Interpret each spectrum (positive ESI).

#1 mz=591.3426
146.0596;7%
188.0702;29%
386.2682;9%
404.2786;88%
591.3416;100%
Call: C35H47N2O6+; most likely C35H46N2O6 as [M+H]+. No structure assigned. (p = 0.76). tR 670 s.
Peak assignments: 146.0596 C9H8NO+ | 188.0702 C11H10NO2+ | 386.2682 C24H36NO3+ | 404.2786 C24H38NO4+ (C11H9NO2 lost) | 591.3416 C35H47N2O6+ (precursor)

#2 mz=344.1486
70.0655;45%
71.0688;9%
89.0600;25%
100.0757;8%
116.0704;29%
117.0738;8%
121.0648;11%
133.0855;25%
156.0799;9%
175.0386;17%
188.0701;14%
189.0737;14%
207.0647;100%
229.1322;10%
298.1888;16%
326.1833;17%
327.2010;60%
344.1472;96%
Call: C19H22NO5+; most likely C19H21NO5 as [M+H]+. No structure assigned. (p = 0.80). tR 512 s.
Structure candidates for C19H21NO5 [M+H]+, most likely first: N-trans-Sinapoyltyramine, COc1cc(C=CC(=O)NCCc2ccc(O)cc2)cc(OC)c1O 44% | none of these 56%
Peak assignments: 70.0655 C4H8N+ | 100.0757 C5H10NO+ | 116.0704 C5H10NO2+ | 121.0648 C8H9O+ | 156.0799 C11H10N+ (C8H12O5 lost) | 175.0386 C10H7O3+ (C9H15NO2 lost) | 188.0701 C11H10NO2+ (C8H12O3 lost) | 207.0647 C11H11O4+ (C8H11NO lost) | 344.1472 C19H22NO5+ (precursor)

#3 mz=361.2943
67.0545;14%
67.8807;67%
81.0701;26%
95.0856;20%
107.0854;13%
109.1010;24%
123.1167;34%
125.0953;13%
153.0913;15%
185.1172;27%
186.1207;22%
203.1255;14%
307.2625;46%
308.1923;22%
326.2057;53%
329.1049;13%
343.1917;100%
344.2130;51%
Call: Precursor loses 3 H2O to 307.2625. Low-mass fragments fit 153.0913 C9H13O2+, 123.1167 C9H15+, 109.1010 C8H13+, 107.0854 C8H11+, 95.0856 C7H11+, 81.0701 C6H9+, 67.0545 C5H7+. tR 570 s.

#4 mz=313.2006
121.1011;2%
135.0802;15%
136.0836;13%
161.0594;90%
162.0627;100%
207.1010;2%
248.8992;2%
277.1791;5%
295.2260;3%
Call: Best ion formula, uncertain: C17H29O5+. tR 718 s.

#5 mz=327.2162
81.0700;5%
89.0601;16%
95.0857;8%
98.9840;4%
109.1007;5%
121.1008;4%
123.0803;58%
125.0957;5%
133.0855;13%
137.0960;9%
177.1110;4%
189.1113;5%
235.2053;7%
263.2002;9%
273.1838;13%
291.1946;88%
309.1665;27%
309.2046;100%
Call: C18H31O5+; most likely C18H30O5 as [M+H]+. No structure assigned. (p = 0.77). tR 702 s.
Peak assignments: 81.0700 C6H9+ | 95.0857 C7H11+ | 109.1007 C8H13+ | 121.1008 C9H13+ | 123.0803 C8H11O+ | 125.0957 C8H13O+ | 137.0960 C9H13O+ (C9H18O4 lost) | 189.1113 C9H17O4+ (C9H14O lost) | 235.2053 C16H27O+ (C2H4O4 lost) | 263.2002 C17H27O2+ (CH2O2 + H2O lost) | 273.1838 C18H25O2+ (3 H2O lost) | 291.1946 C18H27O3+ (2 H2O lost)

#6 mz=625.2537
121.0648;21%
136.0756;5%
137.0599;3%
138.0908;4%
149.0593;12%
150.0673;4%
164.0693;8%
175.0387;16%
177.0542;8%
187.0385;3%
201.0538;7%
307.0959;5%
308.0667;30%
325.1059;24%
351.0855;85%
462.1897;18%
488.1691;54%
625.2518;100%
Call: Likely Grossamide or its isomer, COc1cc(C2Oc3c(OC)cc(C=CC(=O)NCCc4ccc(O)cc4)cc3C2C(=O)NCCc2ccc(O)cc2)ccc1O or a close isomer (C36H36N2O8, [M+H]+). Class: 2-arylbenzofuran flavonoids. (p = 0.84). tR 630 s.
Structure candidates for C36H36N2O8 [M+H]+, most likely first: Grossamide or its isomer, COc1cc(C2Oc3c(OC)cc(C=CC(=O)NCCc4ccc(O)cc4)cc3C2C(=O)NCCc2ccc(O)cc2)ccc1O 36% | COc1cc(C=C(C(=O)NCCc2ccc(O)cc2)C(=Cc2ccc(O)c(OC)c2)C(=O)NCCc2ccc(O)cc2)ccc1O 5% | COc1cc(O)cc(C2Oc3c(OC)cc(C=CC(=O)NCCc4ccc(O)cc4)cc3C2C(=O)NCCc2ccc(O)cc2)c1 3% | none of these 56%
Peak assignments: 121.0648 C8H9O+ | 136.0756 C8H10NO+ | 138.0908 C8H12NO+ | 149.0593 C9H9O2+ | 175.0387 C10H7O3+ | 177.0542 C10H9O3+ | 201.0538 C12H9O3+ | 307.0959 C19H15O4+ | 308.0667 C18H12O5+• | 325.1059 C19H17O5+ | 351.0855 C20H15O6+ | 462.1897 C27H28NO6+ (C9H9NO2 lost) | 488.1691 C28H26NO7+ (C8H11NO lost) | 625.2518 C36H37N2O8+ (precursor)

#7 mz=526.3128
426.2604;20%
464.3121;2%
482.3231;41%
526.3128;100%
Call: Best ion formula, uncertain: C29H45NNaO6+. (p = 0.80). tR 654 s.
Peak assignments: 426.2604 C24H37NNaO4+ (C5H8O2 lost) | 464.3121 C28H43NNaO3+ (CH2O3 lost) | 482.3231 C28H45NNaO4+ (CO2 lost) | 526.3128 C29H45NNaO6+ (precursor)

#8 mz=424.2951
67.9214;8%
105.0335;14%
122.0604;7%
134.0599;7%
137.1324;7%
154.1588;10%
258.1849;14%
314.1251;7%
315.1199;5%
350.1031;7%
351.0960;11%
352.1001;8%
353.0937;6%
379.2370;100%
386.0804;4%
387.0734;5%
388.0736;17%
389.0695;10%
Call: C26H38N3O2+; most likely C26H37N3O2 as [M+H]+. No structure assigned. (p = 0.88). tR 759 s.
Peak assignments: 105.0335 C7H5O+ | 122.0604 C7H8NO+ | 134.0599 C8H8NO+ | 137.1324 C10H17+ | 154.1588 C10H20N+ | 258.1849 C17H24NO+ (C9H14N2O lost) | 379.2370 C24H31N2O2+ (C2H7N lost)

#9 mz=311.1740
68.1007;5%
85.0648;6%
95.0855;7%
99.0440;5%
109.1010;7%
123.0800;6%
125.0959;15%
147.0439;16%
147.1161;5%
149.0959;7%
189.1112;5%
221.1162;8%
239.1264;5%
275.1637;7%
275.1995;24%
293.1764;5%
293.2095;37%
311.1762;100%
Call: Low-mass fragments fit 149.0959 C10H13O+, 125.0959 C8H13O+, 123.0800 C8H11O+, 109.1010 C8H13+, 99.0440 C5H7O2+, 95.0855 C7H11+, 85.0648 C5H9O+. tR 525 s.

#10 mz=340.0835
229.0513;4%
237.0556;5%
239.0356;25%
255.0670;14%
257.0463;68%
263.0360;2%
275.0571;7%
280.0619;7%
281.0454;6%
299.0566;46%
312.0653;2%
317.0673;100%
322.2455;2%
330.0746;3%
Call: Likely iron adduct ion: FeC14H22NO5+. (p = 0.70). tR 483 s.

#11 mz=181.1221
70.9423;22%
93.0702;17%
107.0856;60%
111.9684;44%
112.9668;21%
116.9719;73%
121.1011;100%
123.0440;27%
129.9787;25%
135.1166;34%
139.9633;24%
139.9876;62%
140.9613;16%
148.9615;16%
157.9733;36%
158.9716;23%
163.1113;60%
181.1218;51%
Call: The ion is C11H17O2+. tR 480 s.

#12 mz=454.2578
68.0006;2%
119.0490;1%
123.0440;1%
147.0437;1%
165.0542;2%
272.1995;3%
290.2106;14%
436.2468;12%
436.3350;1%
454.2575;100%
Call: Best ion formula, uncertain: C27H36NO5+. (p = 0.71). tR 578 s.
Peak assignments: 119.0490 C8H7O+ | 123.0440 C7H7O2+ | 147.0437 C9H7O2+ | 165.0542 C9H9O3+ | 290.2106 C18H28NO2+ (C9H8O3 lost) | 436.2468 C27H34NO4+ (H2O lost) | 454.2575 C27H36NO5+ (precursor)

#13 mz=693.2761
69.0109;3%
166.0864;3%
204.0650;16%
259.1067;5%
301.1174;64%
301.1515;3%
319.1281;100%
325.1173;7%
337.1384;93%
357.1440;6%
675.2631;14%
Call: C35H41N4O11+; most likely C35H40N4O11 as [M+H]+. No structure assigned. Class: Tetrapyrroles and derivatives. (p = 0.74). tR 453 s.
Structure candidates for C35H40N4O11 [M+H]+, most likely first: COC(=O)C1C(=O)c2c([nH]c(Cc3[nH]c(C=O)c(C)c3CCO)c2C)C1c1[nH]c(C=C2NC(=O)C(C(O)CO)=C2CO)c(C)c1CCC(=O)O (in silico) 11% | none of these 89%
Peak assignments: 204.0650 C11H10NO3+ | 259.1067 C14H15N2O3+ | 301.1174 C16H17N2O4+ | 319.1281 C16H19N2O5+ | 325.1173 C18H17N2O4+ | 337.1384 C16H21N2O6+ | 357.1440 C19H21N2O5+

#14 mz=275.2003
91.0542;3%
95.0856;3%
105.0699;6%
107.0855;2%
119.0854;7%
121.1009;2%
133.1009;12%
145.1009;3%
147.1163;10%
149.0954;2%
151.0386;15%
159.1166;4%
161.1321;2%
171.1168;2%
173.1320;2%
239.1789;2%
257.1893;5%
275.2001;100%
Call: The ion is C18H27O2+. (p = 1.00). tR 515 s.
Peak assignments: 91.0542 C7H7+ (C11H20O2 lost) | 95.0856 C7H11+ (C11H16O2 lost) | 105.0699 C8H9+ (C10H18O2 lost) | 107.0855 C8H11+ (C10H16O2 lost) | 119.0854 C9H11+ (C9H16O2 lost) | 121.1009 C9H13+ (C9H14O2 lost) | 133.1009 C10H13+ (C8H14O2 lost) | 145.1009 C11H13+ (C7H14O2 lost) | 147.1163 C11H15+ (C7H12O2 lost) | 149.0954 C10H13O+ (C8H14O lost) | 159.1166 C12H15+ (C6H12O2 lost) | 161.1321 C12H17+ (C6H10O2 lost) | 171.1168 C13H15+ (C5H12O2 lost) | 173.1320 C13H17+ (C5H10O2 lost) | 239.1789 C18H23+ (2 H2O lost) | 257.1893 C18H25O+ (H2O lost) | 275.2001 C18H27O2+ (precursor)

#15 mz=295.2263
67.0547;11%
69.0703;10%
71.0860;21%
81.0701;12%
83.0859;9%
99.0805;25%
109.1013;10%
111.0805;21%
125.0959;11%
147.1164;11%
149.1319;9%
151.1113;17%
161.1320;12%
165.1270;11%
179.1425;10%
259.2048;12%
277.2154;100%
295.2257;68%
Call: C18H31O3+; most likely C18H30O3 as [M+H]+. No structure assigned. Class: Fatty Acyls. (p = 0.95). tR 622 s.
Peak assignments: 67.0547 C5H7+ | 69.0703 C5H9+ | 71.0860 C5H11+ | 81.0701 C6H9+ | 83.0859 C6H11+ | 99.0805 C6H11O+ (C12H20O2 lost) | 109.1013 C8H13+ (C10H18O3 lost) | 111.0805 C7H11O+ (C11H20O2 lost) | 125.0959 C8H13O+ (C10H18O2 lost) | 147.1164 C11H15+ (C7H16O3 lost) | 149.1319 C11H17+ (C7H14O3 lost) | 151.1113 C10H15O+ (C8H16O2 lost) | 161.1320 C12H17+ (C6H14O3 lost) | 165.1270 C11H17O+ (C7H14O2 lost) | 179.1425 C12H19O+ (C6H12O2 lost) | 259.2048 C18H27O+ (2 H2O lost) | 277.2154 C18H29O2+ (H2O lost) | 295.2257 C18H31O3+ (precursor)

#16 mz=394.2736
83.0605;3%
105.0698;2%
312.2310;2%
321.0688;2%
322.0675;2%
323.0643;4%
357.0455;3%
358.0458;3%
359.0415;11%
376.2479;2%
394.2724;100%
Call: Low-mass fragments fit 105.0698 C8H9+, 83.0605 C4H7N2+. tR 692 s.

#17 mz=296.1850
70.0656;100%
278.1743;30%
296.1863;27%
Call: C16H26NO4+; most likely C16H25NO4 as [M+H]+. No structure assigned. (p = 0.80). tR 545 s.
Peak assignments: 70.0656 C4H8N+ | 278.1743 C16H24NO3+ (H2O lost) | 296.1863 C16H26NO4+ (precursor)

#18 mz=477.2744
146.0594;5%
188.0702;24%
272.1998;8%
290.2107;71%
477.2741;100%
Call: C29H37N2O4+; most likely C29H36N2O4 as [M+H]+. No structure assigned. (p = 0.78). tR 654 s.
Peak assignments: 146.0594 C9H8NO+ | 188.0702 C11H10NO2+ | 272.1998 C18H26NO+ | 290.2107 C18H28NO2+ (C11H9NO2 lost) | 477.2741 C29H37N2O4+ (precursor)

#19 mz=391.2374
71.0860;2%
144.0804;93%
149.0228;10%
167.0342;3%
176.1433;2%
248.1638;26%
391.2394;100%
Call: Best ion formula, uncertain: C25H31N2O2+. (p = 0.87). tR 617 s.
Structure candidates for C25H30N2O2 [M+H]+, most likely first: CC1=CCCC2(C)CC3OC(=O)C(CNCCc4c[nH]c5ccccc45)C3C=C12 25% | none of these 75%
Peak assignments: 144.0804 C10H10N+ | 248.1638 C15H22NO2+ (C10H9N lost) | 391.2394 C25H31N2O2+ (precursor)

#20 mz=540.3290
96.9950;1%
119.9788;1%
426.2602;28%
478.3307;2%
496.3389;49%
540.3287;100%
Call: Best ion formula, uncertain: C30H47NNaO6+. This ion alone may not settle the call. (p = 0.67). tR 676 s.
Peak assignments: 426.2602 C24H37NNaO4+ (C6H10O2 lost) | 496.3389 C29H47NNaO4+ (CO2 lost) | 540.3287 C30H47NNaO6+ (precursor)

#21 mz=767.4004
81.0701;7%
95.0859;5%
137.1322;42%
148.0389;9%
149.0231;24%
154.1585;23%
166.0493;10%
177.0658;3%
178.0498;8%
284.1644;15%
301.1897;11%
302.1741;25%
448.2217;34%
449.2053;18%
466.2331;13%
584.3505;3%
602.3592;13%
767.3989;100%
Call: C44H55N4O8+; most likely C44H54N4O8 as [M+H]+. No structure assigned. (p = 0.79). tR 732 s.
Peak assignments: 81.0701 C6H9+ | 95.0859 C7H11+ | 137.1322 C10H17+ | 148.0389 C8H6NO2+ | 149.0231 C8H5O3+ | 154.1585 C10H20N+ | 166.0493 C8H8NO3+ | 177.0658 C9H9N2O2+ | 178.0498 C9H8NO3+ | 284.1644 C18H22NO2+ | 302.1741 C18H24NO3+ | 448.2217 C26H30N3O4+ | 449.2053 C26H29N2O5+ | 466.2331 C26H32N3O5+ | 584.3505 C41H46NO2+ (C3H9N3O6 lost) | 602.3592 C36H48N3O5+ (C8H7NO3 lost) | 767.3989 C44H55N4O8+ (precursor)

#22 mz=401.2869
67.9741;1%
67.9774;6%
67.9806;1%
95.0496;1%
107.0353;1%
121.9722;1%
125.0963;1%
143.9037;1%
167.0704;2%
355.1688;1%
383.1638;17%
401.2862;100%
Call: Low-mass fragments fit 167.0704 C9H11O3+, 125.0963 C8H13O+, 107.0353 C4H3N4+. tR 469 s.

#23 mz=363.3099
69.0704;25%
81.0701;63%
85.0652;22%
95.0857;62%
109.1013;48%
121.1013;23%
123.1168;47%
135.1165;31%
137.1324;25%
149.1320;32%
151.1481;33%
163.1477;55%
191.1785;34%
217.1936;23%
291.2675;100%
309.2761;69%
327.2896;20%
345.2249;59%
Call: Best ion formula, uncertain: C20H43O5+. (p = 0.78). tR 550 s.
Peak assignments: 69.0704 C5H9+ | 81.0701 C6H9+ | 85.0652 C5H9O+ | 95.0857 C7H11+ | 109.1013 C8H13+ | 121.1013 C9H13+ | 123.1168 C9H15+ | 135.1165 C10H15+ | 137.1324 C10H17+ | 149.1320 C11H17+ | 151.1481 C11H19+ | 163.1477 C12H19+ | 191.1785 C14H23+ (C6H20O5 lost) | 291.2675 C20H35O+ (H8O4 lost) | 327.2896 C20H39O3+ (2 H2O lost)

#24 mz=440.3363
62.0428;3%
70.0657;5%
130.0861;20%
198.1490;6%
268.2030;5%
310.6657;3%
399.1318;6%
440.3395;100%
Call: Low-mass fragments fit 130.0861 C6H12NO2+. Ranked ion formulas (unconfirmed): C25H46NO5+ 0.36. tR 559 s.

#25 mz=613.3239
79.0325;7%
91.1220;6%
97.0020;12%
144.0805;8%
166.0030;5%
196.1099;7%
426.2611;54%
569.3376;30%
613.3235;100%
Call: C35H46N2NaO6+; most likely C35H46N2O6 as [M+Na]+. No structure assigned. This ion alone may not settle the call. (p = 0.71). tR 674 s.
Peak assignments: 144.0805 C10H10N+ | 196.1099 C12H15NNa+ | 426.2611 C24H37NNaO4+ (C11H9NO2 lost) | 613.3235 C35H46N2NaO6+ (precursor)

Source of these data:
Species: Solanum
MS platform: Q Exactive Plus
Preparation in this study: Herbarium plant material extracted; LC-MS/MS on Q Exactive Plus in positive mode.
Method: positive mode, Q Exactive Plus
Material: herbarium plant specimen
Dataset: RFA Herbarium Solanum samples 2018
Keywords: Solanum, Herbarium
